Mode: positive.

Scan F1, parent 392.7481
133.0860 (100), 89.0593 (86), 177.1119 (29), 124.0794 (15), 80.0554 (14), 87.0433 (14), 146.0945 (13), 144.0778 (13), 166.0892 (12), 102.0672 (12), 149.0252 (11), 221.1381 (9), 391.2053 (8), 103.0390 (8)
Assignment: Low-mass fragments fit 103.0390 C4H7O3+, 89.0593 C4H9O2+, 87.0433 C4H7O2+. Possible markers: 89.0593 (polyethylene glycol unit). RT 2.5 min.

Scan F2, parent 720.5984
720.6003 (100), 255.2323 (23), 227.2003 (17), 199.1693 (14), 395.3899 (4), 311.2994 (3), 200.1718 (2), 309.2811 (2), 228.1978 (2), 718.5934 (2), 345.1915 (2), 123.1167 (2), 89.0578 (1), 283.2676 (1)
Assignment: Ion formula probably C40H82NO9+. Confidence 0.58. RT 8.2 min.
Chance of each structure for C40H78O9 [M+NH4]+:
- CCCCCCCCCCCC(=O)OCCOCCOCCCCCCOCCOCCOCCOC(=O)CCCCCCCCCCC: 0.15
- CCCCCCCCCCCCCCCCCC(=O)OCCOCCOCCOCCOCCOCCOC(=O)CCCCCCCCC: 0.04
- none of these: 0.81
Peak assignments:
- 720.6003 = C40H82NO9+ (precursor)
- 395.3899 = C26H51O2+
- 345.1915 = C17H29O7+
- 255.2323 = C16H31O2+
- 227.2003 = C14H27O2+
- 199.1693 = C12H23O2+
- 123.1167 = C9H15+

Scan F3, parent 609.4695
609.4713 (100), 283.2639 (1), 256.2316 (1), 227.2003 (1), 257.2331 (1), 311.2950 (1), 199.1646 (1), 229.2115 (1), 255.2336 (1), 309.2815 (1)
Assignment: Ion formula probably C34H66NaO7+. This ion alone may not settle the call. RT 8.6 min.

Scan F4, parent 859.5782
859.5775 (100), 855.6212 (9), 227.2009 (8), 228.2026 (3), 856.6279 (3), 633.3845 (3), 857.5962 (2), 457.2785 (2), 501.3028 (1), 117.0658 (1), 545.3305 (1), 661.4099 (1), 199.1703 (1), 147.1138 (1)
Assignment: Low-mass fragments fit 117.0658 C4H9N2O2+. RT 7.2 min.

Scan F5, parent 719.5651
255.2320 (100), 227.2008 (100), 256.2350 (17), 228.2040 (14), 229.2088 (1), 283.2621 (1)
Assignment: Candidate ion formulas, none certain: C40H79O10+ (70% of fragment height). RT 8.0 min.

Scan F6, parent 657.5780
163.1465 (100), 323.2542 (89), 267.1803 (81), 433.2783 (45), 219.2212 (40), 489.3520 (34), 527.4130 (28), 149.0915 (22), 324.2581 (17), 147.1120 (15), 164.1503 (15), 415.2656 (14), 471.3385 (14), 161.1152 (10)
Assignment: Low-mass fragments fit 149.0915 C5H13N2O3+, 147.1120 C6H15N2O2+. RT 5.9 min.

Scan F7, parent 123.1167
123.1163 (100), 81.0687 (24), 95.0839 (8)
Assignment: Composition C9H15+; not identified further. This scan alone may not settle the call. RT 3.4 min.

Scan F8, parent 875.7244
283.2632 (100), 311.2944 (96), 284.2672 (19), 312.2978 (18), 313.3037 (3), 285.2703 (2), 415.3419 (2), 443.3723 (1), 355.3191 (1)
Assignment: Tentatively CCCCCCCCCCCCCCCCCC(=O)OCCOCCOCCOCCOCCOCCOCCOCCOC(=O)CCCCCCCCCCCCCCC or a related isomer (C50H98O11, [M+H]+). Confidence 0.51. RT 9.9 min.
Chance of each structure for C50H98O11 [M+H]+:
- CCCCCCCCCCCCCCCCCC(=O)OCCOCCOCCOCCOCCOCCOCCOCCOC(=O)CCCCCCCCCCCCCCC: 0.40
- none of these: 0.60
Peak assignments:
- 311.2944 = C20H39O2+
- 283.2632 = C18H35O2+

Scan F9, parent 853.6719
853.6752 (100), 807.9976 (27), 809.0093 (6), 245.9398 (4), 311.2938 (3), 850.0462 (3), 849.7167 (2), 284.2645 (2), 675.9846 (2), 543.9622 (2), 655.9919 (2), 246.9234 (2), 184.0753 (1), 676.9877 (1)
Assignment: Ion formula probably C48H94NaO10+. This ion alone may not settle the call. RT 12.1 min.

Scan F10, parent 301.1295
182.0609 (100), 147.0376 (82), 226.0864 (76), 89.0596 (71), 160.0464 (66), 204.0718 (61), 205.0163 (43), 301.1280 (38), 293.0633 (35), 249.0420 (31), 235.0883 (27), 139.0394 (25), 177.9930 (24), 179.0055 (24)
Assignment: Low-mass fragments fit 139.0394 C7H7O3+, 89.0596 C4H9O2+. Possible markers: 89.0596 (polyethylene glycol unit). RT 2.2 min.

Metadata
Mass spectrometer: maXis
Method: RP C18 LC-MS/MS positive, maXis qTOF
Run type: blank
Study: AMG 500 antibiotics 09222016
MassIVE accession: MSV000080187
